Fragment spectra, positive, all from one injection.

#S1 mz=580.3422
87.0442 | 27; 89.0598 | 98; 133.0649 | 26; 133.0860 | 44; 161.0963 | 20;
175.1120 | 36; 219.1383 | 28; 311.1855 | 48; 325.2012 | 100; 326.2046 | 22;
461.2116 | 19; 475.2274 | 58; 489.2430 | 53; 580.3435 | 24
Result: Fragments with one fitting formula: 133.0860 C6H13O3+, 89.0598 C4H9O2+, 87.0442 C4H7O2+. RT 9.0 min.

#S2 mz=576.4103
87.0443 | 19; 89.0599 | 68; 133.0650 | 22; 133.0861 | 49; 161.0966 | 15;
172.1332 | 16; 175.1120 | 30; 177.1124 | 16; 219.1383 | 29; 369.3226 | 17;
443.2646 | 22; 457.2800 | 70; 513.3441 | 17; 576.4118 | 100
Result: Tentative composition C30H58NO9+. This spectrum alone may not be enough to confirm it. Confidence 0.66. RT 9.0 min.
Fragment ions: 87.0443 C4H7O2+ | 89.0599 C4H9O2+ | 133.0650 C9H9O+ | 133.0861 C6H13O3+ | 161.0966 C11H13O+ | 172.1332 C9H18NO2+ | 175.1120 C12H15O+ | 177.1124 C8H17O4+ | 219.1383 C14H19O2+ | 513.3441 C28H49O8+ | 576.4118 precursor

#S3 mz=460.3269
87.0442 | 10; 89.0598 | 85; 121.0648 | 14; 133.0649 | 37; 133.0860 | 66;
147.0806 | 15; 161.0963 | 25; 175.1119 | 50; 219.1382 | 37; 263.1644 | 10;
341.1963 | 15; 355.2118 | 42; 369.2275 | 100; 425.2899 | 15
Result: C24H46NO7+; most likely C24H42O7 as [M+NH4]+. No structure assigned. Class: Benzene and substituted derivatives. Confidence 0.99. RT 9.1 min.
Fragment ions: 87.0442 C4H7O2+ | 121.0648 C8H9O+ | 133.0649 C9H9O+ | 147.0806 C10H11O+ | 161.0963 C11H13O+ | 175.1119 C12H15O+ | 219.1382 C14H19O2+ | 425.2899 C24H41O6+

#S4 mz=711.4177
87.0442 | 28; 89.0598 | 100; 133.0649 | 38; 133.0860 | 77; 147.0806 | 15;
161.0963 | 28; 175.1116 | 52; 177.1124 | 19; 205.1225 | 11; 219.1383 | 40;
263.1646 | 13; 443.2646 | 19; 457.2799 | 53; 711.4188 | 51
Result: Fragments with one fitting formula: 133.0860 C6H13O3+, 89.0598 C4H9O2+, 87.0442 C4H7O2+. Formula candidates: C35H59N4O11+ (100% of fragment height). RT 9.1 min.

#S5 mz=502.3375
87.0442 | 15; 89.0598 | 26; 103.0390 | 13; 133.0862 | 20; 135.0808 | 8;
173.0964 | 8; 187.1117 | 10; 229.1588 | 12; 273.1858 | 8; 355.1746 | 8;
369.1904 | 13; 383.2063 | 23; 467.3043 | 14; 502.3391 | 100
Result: Fragments with one fitting formula: 135.0808 C9H11O+, 133.0862 C6H13O3+, 103.0390 C4H7O3+, 89.0598 C4H9O2+, 87.0442 C4H7O2+. Formula candidates: C26H48NO8+ (73% of fragment height). RT 9.1 min.

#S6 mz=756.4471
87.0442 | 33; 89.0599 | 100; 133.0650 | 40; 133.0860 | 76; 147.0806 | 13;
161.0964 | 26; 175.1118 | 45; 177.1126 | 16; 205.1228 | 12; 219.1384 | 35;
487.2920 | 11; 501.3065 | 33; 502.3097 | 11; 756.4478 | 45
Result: Fragments with one fitting formula: 133.0860 C6H13O3+, 89.0599 C4H9O2+, 87.0442 C4H7O2+. RT 9.1 min.

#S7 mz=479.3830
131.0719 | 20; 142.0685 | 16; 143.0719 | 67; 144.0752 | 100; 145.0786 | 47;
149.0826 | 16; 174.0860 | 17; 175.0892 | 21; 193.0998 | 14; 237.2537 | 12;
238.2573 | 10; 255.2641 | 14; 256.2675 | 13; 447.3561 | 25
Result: Precursor loses CH4O to 447.3561. Fragments with one fitting formula: 149.0826 C7H9N4+. RT 9.3 min.

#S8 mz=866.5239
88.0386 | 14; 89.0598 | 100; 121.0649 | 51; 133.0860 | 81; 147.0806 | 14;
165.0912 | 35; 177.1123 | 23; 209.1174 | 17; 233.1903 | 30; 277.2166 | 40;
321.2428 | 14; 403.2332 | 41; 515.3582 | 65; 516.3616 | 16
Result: Fragments with one fitting formula: 165.0912 C10H13O2+, 133.0860 C6H13O3+, 121.0649 C8H9O+, 89.0598 C4H9O2+. RT 9.6 min.

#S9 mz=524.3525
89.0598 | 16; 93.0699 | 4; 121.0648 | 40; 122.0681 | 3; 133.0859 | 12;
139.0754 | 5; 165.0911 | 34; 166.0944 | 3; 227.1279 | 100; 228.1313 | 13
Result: Fragments with one fitting formula: 133.0859 C6H13O3+, 121.0648 C8H9O+, 89.0598 C4H9O2+. RT 9.7 min.

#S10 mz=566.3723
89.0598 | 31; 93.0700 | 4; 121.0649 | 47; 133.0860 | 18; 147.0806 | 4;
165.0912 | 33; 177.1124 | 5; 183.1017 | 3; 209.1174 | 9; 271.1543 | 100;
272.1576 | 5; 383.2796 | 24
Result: Fragments with one fitting formula: 165.0912 C10H13O2+, 133.0860 C6H13O3+, 121.0649 C8H9O+, 89.0598 C4H9O2+. RT 9.7 min.

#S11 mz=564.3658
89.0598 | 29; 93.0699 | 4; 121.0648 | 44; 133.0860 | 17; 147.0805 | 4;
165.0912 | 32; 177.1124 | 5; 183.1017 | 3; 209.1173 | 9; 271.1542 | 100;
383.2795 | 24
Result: Formula candidates: C28H55NO8P+ (96% of fragment height); C30H50N3O7+ (96% of fragment height). The first would be C28H54NO8P as [M+H]+. If C28H55NO8P+: assigned ions: 383.2795 C22H39O5+, 271.1542 C14H23O5+, 209.1173 C12H17O3+, 165.0912 C10H13O2+, 147.0805 C10H11O+, 121.0648 C8H9O+, 93.0699 C7H9+. RT 9.7 min.

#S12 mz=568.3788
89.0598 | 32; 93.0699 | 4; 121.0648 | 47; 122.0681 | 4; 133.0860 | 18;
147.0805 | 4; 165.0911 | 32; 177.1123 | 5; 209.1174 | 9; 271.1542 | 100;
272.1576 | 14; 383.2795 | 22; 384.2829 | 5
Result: Fragments with one fitting formula: 165.0911 C10H13O2+, 133.0860 C6H13O3+, 121.0648 C8H9O+, 89.0598 C4H9O2+. RT 9.8 min.

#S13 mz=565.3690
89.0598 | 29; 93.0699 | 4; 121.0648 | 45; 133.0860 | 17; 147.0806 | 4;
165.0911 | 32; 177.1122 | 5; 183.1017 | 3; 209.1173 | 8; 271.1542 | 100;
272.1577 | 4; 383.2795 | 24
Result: Fragments with one fitting formula: 165.0911 C10H13O2+, 133.0860 C6H13O3+, 121.0648 C8H9O+, 89.0598 C4H9O2+. RT 9.8 min.

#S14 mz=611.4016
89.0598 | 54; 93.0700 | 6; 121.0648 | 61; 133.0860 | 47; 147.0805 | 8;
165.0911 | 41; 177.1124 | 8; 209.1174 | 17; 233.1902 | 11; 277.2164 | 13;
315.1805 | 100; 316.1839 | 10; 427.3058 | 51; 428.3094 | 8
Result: Fragments with one fitting formula: 165.0911 C10H13O2+, 133.0860 C6H13O3+, 121.0648 C8H9O+, 93.0700 C7H9+, 89.0598 C4H9O2+. RT 9.8 min.

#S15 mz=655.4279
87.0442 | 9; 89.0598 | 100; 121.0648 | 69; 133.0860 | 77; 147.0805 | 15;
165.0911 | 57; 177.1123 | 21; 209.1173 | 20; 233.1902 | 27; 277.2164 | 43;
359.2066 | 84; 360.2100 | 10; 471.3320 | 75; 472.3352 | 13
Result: Fragments with one fitting formula: 165.0911 C10H13O2+, 133.0860 C6H13O3+, 121.0648 C8H9O+, 89.0598 C4H9O2+, 87.0442 C4H7O2+. RT 9.8 min.

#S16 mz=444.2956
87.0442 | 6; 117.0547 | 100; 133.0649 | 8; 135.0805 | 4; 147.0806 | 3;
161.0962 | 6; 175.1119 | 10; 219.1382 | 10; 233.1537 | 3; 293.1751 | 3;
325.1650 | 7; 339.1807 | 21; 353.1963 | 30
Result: C23H42NO7+; most likely C23H38O7 as [M+NH4]+. No structure assigned. A better scan would help confirm this. Confidence 0.83. RT 9.8 min.
Fragment ions: 87.0442 C4H7O2+ | 117.0547 C5H9O3+ | 133.0649 C9H9O+ | 135.0805 C9H11O+ | 161.0962 C11H13O+ | 175.1119 C12H15O+ | 219.1382 C14H19O2+

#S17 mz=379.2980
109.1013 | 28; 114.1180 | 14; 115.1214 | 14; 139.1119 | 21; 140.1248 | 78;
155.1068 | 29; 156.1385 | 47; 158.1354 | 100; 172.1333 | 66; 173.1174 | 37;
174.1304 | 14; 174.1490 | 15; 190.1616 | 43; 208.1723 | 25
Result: Tentative composition C25H40NaO+. Another ion of the same compound would help confirm this. Some main peaks are unassigned, so the spectrum may be mixed. RT 9.8 min.

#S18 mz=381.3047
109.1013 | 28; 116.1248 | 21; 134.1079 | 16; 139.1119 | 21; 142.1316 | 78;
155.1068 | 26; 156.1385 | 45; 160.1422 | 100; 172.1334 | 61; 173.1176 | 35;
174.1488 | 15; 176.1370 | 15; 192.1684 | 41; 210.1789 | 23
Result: Fragments with one fitting formula: 174.1488 C9H20NO2+, 173.1176 C9H17O3+, 172.1334 C9H18NO2+, 156.1385 C9H18NO+, 155.1068 C9H15O2+, 139.1119 C9H15O+, 109.1013 C8H13+. RT 9.9 min.

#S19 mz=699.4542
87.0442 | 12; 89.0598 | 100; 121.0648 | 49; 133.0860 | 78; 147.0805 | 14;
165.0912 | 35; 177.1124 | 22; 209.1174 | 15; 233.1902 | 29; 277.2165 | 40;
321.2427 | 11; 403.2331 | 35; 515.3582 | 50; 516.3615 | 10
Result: Fragments with one fitting formula: 165.0912 C10H13O2+, 133.0860 C6H13O3+, 121.0648 C8H9O+, 89.0598 C4H9O2+, 87.0442 C4H7O2+. Formula candidates: C35H63N4O10+ (94% of fragment height). RT 9.9 min.

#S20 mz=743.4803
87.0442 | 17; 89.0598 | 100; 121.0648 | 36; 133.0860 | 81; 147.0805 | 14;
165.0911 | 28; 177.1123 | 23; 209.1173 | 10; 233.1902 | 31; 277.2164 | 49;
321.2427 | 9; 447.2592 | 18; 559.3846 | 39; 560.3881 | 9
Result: Fragments with one fitting formula: 133.0860 C6H13O3+, 121.0648 C8H9O+, 89.0598 C4H9O2+, 87.0442 C4H7O2+. Formula candidates: C37H67N4O11+ (97% of fragment height). RT 9.9 min.

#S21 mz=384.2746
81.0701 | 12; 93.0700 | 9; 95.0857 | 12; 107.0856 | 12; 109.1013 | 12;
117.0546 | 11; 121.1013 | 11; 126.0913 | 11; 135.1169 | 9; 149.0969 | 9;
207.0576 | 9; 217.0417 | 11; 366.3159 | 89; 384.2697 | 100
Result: Ion formula C21H38NO5+; adduct and structure open. A better scan would help confirm this. RT 9.9 min.

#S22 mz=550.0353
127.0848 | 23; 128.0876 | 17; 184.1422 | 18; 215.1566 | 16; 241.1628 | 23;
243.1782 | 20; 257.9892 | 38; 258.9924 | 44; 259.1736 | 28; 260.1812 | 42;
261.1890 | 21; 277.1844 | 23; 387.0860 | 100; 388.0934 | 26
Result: Unknown. RT 10.0 min.

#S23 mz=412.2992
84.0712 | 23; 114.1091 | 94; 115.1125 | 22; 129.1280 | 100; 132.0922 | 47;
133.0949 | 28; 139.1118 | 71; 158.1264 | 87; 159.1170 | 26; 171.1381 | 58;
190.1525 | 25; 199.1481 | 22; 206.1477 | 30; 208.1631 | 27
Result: Fragments with one fitting formula: 171.1381 C10H19O2+, 159.1170 C12H15+, 139.1118 C9H15O+, 129.1280 C8H17O+. RT 10.4 min.

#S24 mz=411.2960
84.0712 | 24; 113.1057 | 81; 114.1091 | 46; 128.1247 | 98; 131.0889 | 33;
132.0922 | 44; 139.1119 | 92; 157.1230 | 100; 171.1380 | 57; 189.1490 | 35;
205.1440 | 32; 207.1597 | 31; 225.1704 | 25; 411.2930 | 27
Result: Fragments with one fitting formula: 171.1380 C10H19O2+, 139.1119 C9H15O+. RT 10.4 min.

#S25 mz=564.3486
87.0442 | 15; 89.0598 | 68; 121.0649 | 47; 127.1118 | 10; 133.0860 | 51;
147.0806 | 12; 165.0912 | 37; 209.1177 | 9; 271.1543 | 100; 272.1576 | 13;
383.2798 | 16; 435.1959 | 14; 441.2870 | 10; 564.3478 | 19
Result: Tentative composition C29H51NNaO8+. Another ion of the same compound would help confirm this. Confidence 0.73. RT 10.4 min.
Fragment ions: 87.0442 C4H7O2+ | 121.0649 C8H9O+ | 127.1118 C8H15O+ | 147.0806 C10H11O+ | 165.0912 C10H13O2+ | 209.1177 C12H17O3+ | 271.1543 C14H23O5+ | 383.2798 C22H39O5+ | 441.2870 C27H39NO4+• | 564.3478 precursor

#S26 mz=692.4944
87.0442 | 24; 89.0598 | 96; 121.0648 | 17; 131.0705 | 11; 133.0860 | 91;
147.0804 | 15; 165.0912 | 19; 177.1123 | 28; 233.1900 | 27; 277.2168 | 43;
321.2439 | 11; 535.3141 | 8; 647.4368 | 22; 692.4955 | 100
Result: Precursor loses C2H7N to 647.4368. Formula candidates: C36H70NO11+ (93% of fragment height). If C36H70NO11+: main product ions: 647.4368 C34H63O11+, 277.2168 C18H29O2+, 233.1900 C16H25O+, 177.1123 C8H17O4+, 165.0912 C10H13O2+, 147.0804 C10H11O+, 133.0860 C6H13O3+, 131.0705 C6H11O3+, 121.0648 C8H9O+, 89.0598 C4H9O2+, 87.0442 C4H7O2+. RT 10.4 min.

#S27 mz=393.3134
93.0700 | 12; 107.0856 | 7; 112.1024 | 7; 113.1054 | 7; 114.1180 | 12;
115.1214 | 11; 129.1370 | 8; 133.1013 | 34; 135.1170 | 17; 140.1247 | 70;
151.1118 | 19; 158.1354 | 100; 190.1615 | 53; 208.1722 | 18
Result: Fragments with one fitting formula: 151.1118 C10H15O+, 135.1170 C10H15+, 133.1013 C10H13+, 107.0856 C8H11+, 93.0700 C7H9+. RT 10.6 min.

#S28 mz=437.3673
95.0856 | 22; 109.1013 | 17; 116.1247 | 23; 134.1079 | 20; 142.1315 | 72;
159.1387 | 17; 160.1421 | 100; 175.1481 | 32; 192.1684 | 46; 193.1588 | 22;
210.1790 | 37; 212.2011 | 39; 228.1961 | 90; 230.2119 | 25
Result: Fragments with one fitting formula: 109.1013 C8H13+, 95.0856 C7H11+. RT 10.8 min.

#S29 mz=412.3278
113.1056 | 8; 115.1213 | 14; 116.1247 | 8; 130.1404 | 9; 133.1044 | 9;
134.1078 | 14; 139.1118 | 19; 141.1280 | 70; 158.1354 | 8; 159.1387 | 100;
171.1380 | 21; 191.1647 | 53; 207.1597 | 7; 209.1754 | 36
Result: Fragments with one fitting formula: 171.1380 C10H19O2+, 141.1280 C9H17O+, 139.1118 C9H15O+. RT 10.9 min.

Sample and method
Source given for the study: environmental samples
Acquired on: Q Exactive
Study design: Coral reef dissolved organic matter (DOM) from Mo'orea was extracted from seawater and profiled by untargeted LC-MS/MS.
Setting: coral reef, Mo'orea
Material: seawater DOM (PPL extract)
Method: Q Exactive LC-MS/MS, PPL extract
Project: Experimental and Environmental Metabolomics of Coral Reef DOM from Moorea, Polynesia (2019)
